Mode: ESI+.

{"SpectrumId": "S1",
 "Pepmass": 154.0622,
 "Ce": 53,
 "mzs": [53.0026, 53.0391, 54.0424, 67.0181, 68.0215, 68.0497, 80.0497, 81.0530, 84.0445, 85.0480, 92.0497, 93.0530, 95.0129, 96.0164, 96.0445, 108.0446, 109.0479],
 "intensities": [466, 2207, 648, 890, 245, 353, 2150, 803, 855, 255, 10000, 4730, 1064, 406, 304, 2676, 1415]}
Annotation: Best ion formula, uncertain: C6H8N3O2+. The spectrum may be mixed. RT 1.8 min.

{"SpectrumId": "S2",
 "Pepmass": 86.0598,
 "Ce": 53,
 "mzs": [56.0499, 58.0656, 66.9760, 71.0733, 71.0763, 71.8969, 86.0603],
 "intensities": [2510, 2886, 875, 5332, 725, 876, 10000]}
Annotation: C4H8NO+; most likely C4H7NO as [M+H]+. No structure assigned. RT 1.3 min.

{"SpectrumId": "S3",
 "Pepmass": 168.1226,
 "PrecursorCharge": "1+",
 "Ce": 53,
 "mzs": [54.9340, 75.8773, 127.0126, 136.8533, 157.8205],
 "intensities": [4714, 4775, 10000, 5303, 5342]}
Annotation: Best ion formula, uncertain: C6H18NO4+. This ion alone may not settle the call. Much of the strong signal is not assigned to this ion. RT 1.5 min.

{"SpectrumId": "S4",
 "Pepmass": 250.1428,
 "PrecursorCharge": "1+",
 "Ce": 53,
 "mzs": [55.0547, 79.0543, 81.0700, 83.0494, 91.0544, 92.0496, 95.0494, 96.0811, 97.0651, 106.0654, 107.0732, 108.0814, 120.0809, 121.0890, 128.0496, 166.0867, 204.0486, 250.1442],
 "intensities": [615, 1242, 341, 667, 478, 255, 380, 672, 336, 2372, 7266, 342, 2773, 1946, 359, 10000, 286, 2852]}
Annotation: Tentative formulas, best first: C14H20NO3+, score 0.81. If right, neutral C14H19NO3, [M+H]+. Assuming C14H20NO3+: assigned ions: 166.0867 C9H12NO2+, 120.0809 C8H10N+, 106.0654 C7H8N+, 96.0811 C6H10N+, 91.0544 C7H7+, 83.0494 C5H7O+, 79.0543 C6H7+, 55.0547 C4H7+. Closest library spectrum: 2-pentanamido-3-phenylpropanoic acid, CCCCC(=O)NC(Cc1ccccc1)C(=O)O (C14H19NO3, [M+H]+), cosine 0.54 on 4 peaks; too weak to name it. RT 1.4 min.

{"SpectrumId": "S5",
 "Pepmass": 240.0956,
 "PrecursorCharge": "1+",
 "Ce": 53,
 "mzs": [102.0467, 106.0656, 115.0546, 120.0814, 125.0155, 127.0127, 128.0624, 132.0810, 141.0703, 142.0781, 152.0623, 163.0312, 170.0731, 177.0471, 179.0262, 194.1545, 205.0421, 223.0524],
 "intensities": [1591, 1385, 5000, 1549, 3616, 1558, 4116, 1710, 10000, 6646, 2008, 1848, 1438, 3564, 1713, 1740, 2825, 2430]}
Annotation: Likely Ketamine, CNC1(c2ccccc2Cl)CCCCC1=O (C13H16ClNO, [M+H]+). The selected precursor is its M+2 isotope peak. Estimated probability 0.72. The spectrum may be mixed. RT 1.4 min.

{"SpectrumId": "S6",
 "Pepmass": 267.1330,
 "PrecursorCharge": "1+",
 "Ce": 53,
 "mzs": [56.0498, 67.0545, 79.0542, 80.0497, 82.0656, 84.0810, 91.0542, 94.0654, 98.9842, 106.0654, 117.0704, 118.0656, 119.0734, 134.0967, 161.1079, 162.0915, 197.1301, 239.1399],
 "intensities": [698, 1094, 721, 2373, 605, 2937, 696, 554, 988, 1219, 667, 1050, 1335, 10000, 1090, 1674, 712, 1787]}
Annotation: C13H19N2O4+; most likely C13H18N2O4 as [M+H]+. No structure assigned. Estimated probability 0.90. RT 1.5 min.
Chance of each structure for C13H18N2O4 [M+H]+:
- CC(=O)NC(CCCCn1cccc1C=O)C(=O)O (in silico): 0.22
- none of these: 0.78
Assigned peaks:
- 56.0498 C3H6N+
- 67.0545 C5H7+
- 79.0542 C6H7+
- 80.0497 C5H6N+
- 82.0656 C5H8N+
- 84.0810 C5H10N+
- 91.0542 C7H7+
- 94.0654 C6H8N+
- 106.0654 C7H8N+
- 117.0704 C9H9+
- 118.0656 C8H8N+
- 119.0734 C8H9N+•
- 134.0967 C9H12N+
- 161.1079 C10H13N2+
- 162.0915 C10H12NO+
- 239.1399 C12H19N2O3+ loss of CO

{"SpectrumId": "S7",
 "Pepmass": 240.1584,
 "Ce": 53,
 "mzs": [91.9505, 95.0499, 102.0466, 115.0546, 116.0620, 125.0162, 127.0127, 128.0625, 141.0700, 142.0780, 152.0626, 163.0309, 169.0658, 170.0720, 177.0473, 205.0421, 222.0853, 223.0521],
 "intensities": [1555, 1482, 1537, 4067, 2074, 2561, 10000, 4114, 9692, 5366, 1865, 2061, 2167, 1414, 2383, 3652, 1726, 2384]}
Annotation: No annotation. The spectrum may be mixed. RT 1.4 min.

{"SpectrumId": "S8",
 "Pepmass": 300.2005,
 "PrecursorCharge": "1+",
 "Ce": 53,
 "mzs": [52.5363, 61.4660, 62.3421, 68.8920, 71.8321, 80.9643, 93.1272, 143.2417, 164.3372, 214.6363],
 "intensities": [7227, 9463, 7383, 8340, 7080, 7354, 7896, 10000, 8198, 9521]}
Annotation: Composition C12H30NO7+; not identified further. A better scan would help confirm this. Much of the strong signal is not assigned to this ion. RT 1.6 min.

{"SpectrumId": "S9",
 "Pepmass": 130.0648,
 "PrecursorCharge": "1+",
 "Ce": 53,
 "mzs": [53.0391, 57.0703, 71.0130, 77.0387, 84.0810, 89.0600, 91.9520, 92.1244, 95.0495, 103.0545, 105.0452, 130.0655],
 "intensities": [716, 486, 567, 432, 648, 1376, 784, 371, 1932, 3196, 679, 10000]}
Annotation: Composition C9H8N+; not identified further. RT 1.5 min.

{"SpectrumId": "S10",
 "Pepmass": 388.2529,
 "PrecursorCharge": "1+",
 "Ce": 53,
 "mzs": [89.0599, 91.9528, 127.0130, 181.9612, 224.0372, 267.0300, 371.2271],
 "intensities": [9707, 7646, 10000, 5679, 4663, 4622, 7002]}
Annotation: Best ion formula, uncertain: C16H38NO9+. Much of the strong signal is not assigned to this ion. RT 1.7 min.

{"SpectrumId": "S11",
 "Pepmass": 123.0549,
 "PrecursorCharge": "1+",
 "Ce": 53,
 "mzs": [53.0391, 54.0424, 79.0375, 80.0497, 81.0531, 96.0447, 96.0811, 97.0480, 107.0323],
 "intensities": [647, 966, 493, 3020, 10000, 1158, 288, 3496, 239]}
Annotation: Composition C6H7N2O+; not identified further. Much of the strong signal is not assigned to this ion. RT 1.6 min.

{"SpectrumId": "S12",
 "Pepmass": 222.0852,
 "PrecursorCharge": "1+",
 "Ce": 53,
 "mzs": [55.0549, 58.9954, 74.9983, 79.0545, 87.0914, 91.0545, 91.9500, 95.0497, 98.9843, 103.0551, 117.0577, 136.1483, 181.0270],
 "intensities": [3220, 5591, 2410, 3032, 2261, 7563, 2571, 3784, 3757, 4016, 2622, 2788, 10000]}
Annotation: Best ion formula, uncertain: C13H15ClN+. The selected precursor is its M+2 isotope peak. RT 1.4 min.

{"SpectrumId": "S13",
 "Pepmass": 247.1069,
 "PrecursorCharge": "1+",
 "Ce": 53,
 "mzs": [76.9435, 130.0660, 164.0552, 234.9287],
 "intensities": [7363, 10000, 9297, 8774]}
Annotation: Best ion formula, uncertain: C13H15N2O3+. Much of the strong signal is not assigned to this ion. RT 1.7 min.

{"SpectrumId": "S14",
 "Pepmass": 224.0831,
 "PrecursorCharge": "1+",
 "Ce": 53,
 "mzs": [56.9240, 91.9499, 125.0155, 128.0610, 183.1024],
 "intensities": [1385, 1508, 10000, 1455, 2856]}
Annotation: Best ion formula, uncertain: C12H15ClNO+. Estimated probability 0.52. RT 1.4 min.
Assigned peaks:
- 125.0155 C7H6Cl+ loss of C5H9NO

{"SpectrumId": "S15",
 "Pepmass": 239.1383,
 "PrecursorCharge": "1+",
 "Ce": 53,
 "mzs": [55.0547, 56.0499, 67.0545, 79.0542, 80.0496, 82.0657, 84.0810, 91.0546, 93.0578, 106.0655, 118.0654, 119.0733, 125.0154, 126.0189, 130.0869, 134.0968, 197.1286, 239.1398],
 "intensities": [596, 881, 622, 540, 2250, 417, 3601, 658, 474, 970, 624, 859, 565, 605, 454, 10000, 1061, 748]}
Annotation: C12H19N2O3+; most likely C12H18N2O3 as [M+H]+. No structure assigned. Estimated probability 0.78. RT 1.7 min.
Assigned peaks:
- 55.0547 C4H7+
- 56.0499 C3H6N+
- 67.0545 C5H7+
- 79.0542 C6H7+
- 80.0496 C5H6N+
- 82.0657 C5H8N+
- 84.0810 C5H10N+
- 91.0546 C7H7+
- 106.0655 C7H8N+
- 118.0654 C8H8N+
- 126.0189 C5H4NO3+
- 130.0869 C6H12NO2+
- 134.0968 C9H12N+
- 197.1286 C10H17N2O2+ loss of C2H2O
- 239.1398 C12H19N2O3+ (precursor)

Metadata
Organism or sample type: Rattus norvegicus
MS platform: Thermo Q Exactive Orbitrap
Study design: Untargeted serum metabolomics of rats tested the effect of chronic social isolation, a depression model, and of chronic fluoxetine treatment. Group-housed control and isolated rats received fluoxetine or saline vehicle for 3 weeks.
Treatment: fluoxetine
Health: control (group housed)
Time: 3 weeks treatment
Material: serum
Dose: 15 mg/kg/day
Data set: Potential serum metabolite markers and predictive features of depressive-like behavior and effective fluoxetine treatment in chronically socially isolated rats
